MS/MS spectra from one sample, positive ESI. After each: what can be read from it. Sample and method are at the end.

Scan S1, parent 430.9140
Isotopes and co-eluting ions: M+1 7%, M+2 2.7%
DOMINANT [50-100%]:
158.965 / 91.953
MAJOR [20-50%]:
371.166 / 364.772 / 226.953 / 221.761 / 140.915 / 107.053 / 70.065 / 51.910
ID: Reads as inorganic or metal-containing ion. Confidence 0.80. Elutes at 1702 s. Energy setting: 27.5.

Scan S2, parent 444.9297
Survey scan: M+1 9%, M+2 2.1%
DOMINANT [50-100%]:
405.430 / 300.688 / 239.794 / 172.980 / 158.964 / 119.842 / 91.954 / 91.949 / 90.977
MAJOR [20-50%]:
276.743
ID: Reads as inorganic or metal-containing ion. Confidence 0.80. Elutes at 1689 s. Energy setting: 27.5.

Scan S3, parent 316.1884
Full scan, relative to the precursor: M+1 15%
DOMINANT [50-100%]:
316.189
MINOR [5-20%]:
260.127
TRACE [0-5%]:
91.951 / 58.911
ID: Best ion formula, uncertain: C17H27NNaO3+. Elutes at 1690 s. Energy setting: 27.5.

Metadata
Sample origin: Mus musculus
MS platform: Thermo Q Exactive Orbitrap
This injection: medium: high-fat diet; material: blood plasma; treatment: vehicle; chromatography: Reversed phase; Thermo Acclaim C30 (150 x 2.1mm,3um); sample source: Plasma; diet: HFD
Project: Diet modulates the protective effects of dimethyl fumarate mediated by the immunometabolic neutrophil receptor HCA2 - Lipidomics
